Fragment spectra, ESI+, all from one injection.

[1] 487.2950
319.1089:180[C17H20O4P+] 375.1716:999[C21H28O4P+] 431.2337:140[C25H36O4P+ loss of C4H8]
Tentatively CC(C)(C)c1cc2c(c(C(C)(C)C)c1)OP(=O)(O)Oc1c(cc(C(C)(C)C)cc1C(C)(C)C)C2 (C29H43O4P, [M+H]+). Likely class: Organic phosphoric acids and derivatives. Retention time: 515 s.
Possible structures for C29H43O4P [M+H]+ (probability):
- CC(C)(C)c1cc2c(c(C(C)(C)C)c1)OP(=O)(O)Oc1c(cc(C(C)(C)C)cc1C(C)(C)C)C2 0.54
- CC(C)(C)c1ccc2c(C(C)(C)C)c1Cc1c(C(C)(C)C)ccc(c1C(C)(C)C)OP(=O)(O)O2 0.04
- COP1(=O)Oc2c(cc(C(C)(C)C)cc2C(C)(C)C)-c2cc(C(C)(C)C)cc(C(C)(C)C)c2O1 0.04
- CC(C)(C)c1cc2c(c(C(C)(C)C)c1)Cc1c(cc(C(C)(C)C)cc1C(C)(C)C)OP(=O)(O)O2 0.04
- none of these 0.34

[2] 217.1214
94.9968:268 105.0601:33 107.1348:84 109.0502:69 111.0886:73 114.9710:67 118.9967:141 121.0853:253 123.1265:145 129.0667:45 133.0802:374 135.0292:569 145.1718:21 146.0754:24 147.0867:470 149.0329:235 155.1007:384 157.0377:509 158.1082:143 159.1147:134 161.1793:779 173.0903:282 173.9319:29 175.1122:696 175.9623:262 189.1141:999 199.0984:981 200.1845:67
The ion is C14H17O2+. This scan alone may not settle the call. Some main peaks are unassigned, so the spectrum may be mixed. Retention time: 518 s.

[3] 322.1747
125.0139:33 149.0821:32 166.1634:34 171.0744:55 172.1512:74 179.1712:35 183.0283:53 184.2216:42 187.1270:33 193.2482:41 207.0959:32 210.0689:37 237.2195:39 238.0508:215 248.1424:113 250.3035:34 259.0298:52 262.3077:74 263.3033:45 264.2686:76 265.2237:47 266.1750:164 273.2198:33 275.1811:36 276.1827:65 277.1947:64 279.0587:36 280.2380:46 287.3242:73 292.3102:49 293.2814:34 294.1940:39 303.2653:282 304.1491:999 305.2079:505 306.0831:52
Ion formula probably C16H24N3O4+. This scan alone may not settle the call. Some main peaks are unassigned, so the spectrum may be mixed. Retention time: 508 s.

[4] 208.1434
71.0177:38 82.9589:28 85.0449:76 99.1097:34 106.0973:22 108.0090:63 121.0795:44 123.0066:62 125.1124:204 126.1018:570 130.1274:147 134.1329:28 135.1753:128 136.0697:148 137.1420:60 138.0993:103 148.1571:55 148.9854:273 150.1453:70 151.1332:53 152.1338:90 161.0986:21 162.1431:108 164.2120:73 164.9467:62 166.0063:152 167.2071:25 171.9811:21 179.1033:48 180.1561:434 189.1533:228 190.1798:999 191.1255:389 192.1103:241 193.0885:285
The ion is C11H18N3O+. This scan alone may not settle the call. Some main peaks are unassigned, so the spectrum may be mixed. Retention time: 494 s.

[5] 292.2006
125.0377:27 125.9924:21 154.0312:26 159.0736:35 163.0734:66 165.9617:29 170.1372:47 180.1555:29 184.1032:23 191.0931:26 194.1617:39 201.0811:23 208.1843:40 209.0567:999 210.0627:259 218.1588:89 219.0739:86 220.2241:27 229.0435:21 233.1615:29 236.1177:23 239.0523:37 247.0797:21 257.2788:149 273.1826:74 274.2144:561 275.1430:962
The ion is C16H26N3O2+. This scan alone may not settle the call. Some main peaks are unassigned, so the spectrum may be mixed. Retention time: 492 s.

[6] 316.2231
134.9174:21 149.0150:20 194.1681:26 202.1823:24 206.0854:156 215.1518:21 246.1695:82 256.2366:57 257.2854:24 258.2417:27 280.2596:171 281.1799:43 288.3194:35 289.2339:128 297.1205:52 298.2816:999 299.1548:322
The ion is C18H31NNaO2+. Another ion of the same compound would help confirm this. Some main peaks are unassigned, so the spectrum may be mixed. Retention time: 520 s.

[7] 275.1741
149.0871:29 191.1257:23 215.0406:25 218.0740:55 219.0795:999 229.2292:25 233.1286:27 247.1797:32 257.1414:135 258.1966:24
Ion formula probably C16H23N2O2+. This scan alone may not settle the call. Some main peaks are unassigned, so the spectrum may be mixed. Retention time: 492 s.

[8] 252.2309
93.0693:52[C7H9+] 95.0851:318[C7H11+] 97.0645:46[C6H9O+] 97.1008:104[C7H13+] 100.0752:76[C5H10NO+] 107.0852:77[C8H11+] 109.1009:246[C8H13+] 111.0801:48[C7H11O+] 111.1164:55[C8H15+] 114.0911:117[C6H12NO+] 119.0852:106[C9H11+] 121.1009:162[C9H13+] 123.1166:200[C9H15+] 128.1068:97[C7H14NO+] 133.1010:172[C10H13+] 135.1167:176[C10H15+] 137.0959:72[C9H13O+] 137.1323:191[C10H17+] 139.1116:59[C9H15O+] 140.1067:47[C8H14NO+] 142.1226:85[C8H16NO+] 147.1166:164 149.1324:86[C11H17+] 151.1115:56[C10H15O+] 151.1479:171[C11H19+] 153.1273:47[C10H17O+ loss of C6H13N] 156.1381:75[C9H18NO+ loss of C7H12] 161.1322:188 175.1479:85[C13H19+ loss of C3H11NO] 189.1635:51[C14H21+ loss of C2H9NO] 191.1792:99[C14H23+ loss of C2H7NO] 193.1947:160[C14H25+ loss of C2H5NO] 217.1949:999[C16H25+ loss of H2O + NH3] 220.1117:55 235.2053:903[C16H27O+ loss of NH3] 252.2317:939[precursor]
C16H30NO+; most likely C16H29NO as [M+H]+. No structure assigned. Likely class: Fatty Acyls. Retention time: 512 s.

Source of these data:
Source: Homo sapiens
Instrument: LTQ Orbitrap Velos
Study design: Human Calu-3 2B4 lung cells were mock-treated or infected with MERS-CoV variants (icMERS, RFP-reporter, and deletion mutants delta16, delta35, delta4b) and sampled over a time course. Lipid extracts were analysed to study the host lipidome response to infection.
Sample metadata: treatment: icMERS-CoV infection; method: lipidomics, positive mode; material: Calu-3 2B4 cells; time: 18 hours
Project: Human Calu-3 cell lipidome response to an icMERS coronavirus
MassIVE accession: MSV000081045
